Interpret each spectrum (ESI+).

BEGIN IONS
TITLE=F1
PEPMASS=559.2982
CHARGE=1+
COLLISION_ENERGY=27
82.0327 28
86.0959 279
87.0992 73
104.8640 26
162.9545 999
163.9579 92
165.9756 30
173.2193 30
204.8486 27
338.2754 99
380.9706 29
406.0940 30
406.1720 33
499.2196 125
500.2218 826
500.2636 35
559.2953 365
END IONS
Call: Tentatively the lipid LPC 18:2 or its isomer PC O-18:2 (C26H50NO7P, [M+K]+). What was isolated is the M+1 isotope of that ion. Retention 2.3 min.

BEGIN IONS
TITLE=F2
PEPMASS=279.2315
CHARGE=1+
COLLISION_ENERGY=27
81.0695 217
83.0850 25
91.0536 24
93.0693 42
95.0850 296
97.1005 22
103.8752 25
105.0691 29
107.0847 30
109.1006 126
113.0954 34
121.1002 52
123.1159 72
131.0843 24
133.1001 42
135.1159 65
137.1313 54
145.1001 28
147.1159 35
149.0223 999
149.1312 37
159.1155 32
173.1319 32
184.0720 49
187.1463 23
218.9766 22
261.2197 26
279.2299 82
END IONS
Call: Composition C18H31O2+; not identified further. Some main peaks are unassigned, so the spectrum may be mixed. Retention 2.3 min.

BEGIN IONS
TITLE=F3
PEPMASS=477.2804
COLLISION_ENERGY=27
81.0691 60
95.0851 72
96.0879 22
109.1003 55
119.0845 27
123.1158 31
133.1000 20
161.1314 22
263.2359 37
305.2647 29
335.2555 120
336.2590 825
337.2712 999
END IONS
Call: Composition C23H43NO7P+; not identified further. What was isolated is the M+1 isotope of that ion. Retention 2.3 min.

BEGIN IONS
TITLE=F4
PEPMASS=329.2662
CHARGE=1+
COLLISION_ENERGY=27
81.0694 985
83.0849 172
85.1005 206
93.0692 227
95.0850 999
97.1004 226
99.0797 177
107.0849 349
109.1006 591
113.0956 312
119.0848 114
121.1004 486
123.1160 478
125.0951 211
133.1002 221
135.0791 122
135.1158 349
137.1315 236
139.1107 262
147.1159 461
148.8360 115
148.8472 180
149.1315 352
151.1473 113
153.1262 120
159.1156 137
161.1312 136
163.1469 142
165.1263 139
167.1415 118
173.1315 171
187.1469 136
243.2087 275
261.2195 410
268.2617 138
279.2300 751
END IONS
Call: Low-mass fragments fit 153.1262 C10H17O+, 151.1473 C11H19+, 139.1107 C9H15O+, 137.1315 C10H17+, 125.0951 C8H13O+, 123.1160 C9H15+, 121.1004 C9H13+, 119.0848 C9H11+, 113.0956 C7H13O+, 109.1006 C8H13+, 107.0849 C8H11+, 99.0797 C6H11O+, 97.1004 C7H13+, 95.0850 C7H11+, 93.0692 C7H9+, 85.1005 C6H13+, 83.0849 C6H11+, 81.0694 C6H9+. Retention 2.2 min.

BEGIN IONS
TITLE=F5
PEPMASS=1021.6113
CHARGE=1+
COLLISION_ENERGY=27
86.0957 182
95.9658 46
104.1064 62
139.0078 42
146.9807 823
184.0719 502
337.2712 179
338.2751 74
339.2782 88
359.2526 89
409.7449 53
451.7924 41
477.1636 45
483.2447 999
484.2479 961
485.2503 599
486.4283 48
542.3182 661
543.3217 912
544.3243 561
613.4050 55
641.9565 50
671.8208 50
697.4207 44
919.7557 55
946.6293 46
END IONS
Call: Low-mass fragments fit 104.1064 C5H14NO+, 86.0957 C5H12N+. Retention 2.3 min.

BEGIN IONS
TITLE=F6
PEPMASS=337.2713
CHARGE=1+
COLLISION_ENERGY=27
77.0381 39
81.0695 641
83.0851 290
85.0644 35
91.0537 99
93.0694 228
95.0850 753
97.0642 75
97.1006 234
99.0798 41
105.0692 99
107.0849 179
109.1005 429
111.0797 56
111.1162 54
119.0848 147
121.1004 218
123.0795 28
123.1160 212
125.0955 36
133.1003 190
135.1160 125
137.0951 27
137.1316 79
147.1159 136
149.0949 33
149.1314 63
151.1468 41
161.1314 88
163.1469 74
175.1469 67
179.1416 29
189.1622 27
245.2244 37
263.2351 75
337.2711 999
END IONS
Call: Low-mass fragments fit 163.1469 C12H19+, 161.1314 C12H17+, 151.1468 C11H19+, 149.1314 C11H17+, 147.1159 C11H15+, 137.1316 C10H17+, 135.1160 C10H15+, 133.1003 C10H13+, 123.1160 C9H15+, 121.1004 C9H13+, 119.0848 C9H11+, 111.1162 C8H15+, 111.0797 C7H11O+, 109.1005 C8H13+, 107.0849 C8H11+, 105.0692 C8H9+, 99.0798 C6H11O+, 97.1006 C7H13+, 97.0642 C6H9O+, 95.0850 C7H11+, 93.0694 C7H9+, 91.0537 C7H7+, 83.0851 C6H11+, 81.0695 C6H9+, 77.0381 C6H5+. Tentative formulas, best first: C19H38NaO3+ (score 0.15, explains 100%). Retention 2.2 min.

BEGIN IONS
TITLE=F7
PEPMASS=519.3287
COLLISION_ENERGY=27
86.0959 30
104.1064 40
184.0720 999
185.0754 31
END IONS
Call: Tentatively the lipid LPC 18:3 (C26H48NO7P, [M+H]+). What was isolated is the M+1 isotope of that ion. Retention 2.3 min.

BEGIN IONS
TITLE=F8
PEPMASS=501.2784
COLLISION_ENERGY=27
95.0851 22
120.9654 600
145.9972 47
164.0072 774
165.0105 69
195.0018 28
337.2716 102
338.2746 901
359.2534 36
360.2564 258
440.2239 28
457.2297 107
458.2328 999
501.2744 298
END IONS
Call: Composition C23H44NNaO7P+; not identified further. What was isolated is the M+1 isotope of that ion. Retention 2.3 min.

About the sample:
Species: Helicoverpa armigera
MS platform: Thermo Fusion Tribrid Orbitrap
Time: early response (0.5-6 h)
Medium: artificial diet
Material: whole larvae
Treatment: artificial diet (control)
Method: positive mode
Sample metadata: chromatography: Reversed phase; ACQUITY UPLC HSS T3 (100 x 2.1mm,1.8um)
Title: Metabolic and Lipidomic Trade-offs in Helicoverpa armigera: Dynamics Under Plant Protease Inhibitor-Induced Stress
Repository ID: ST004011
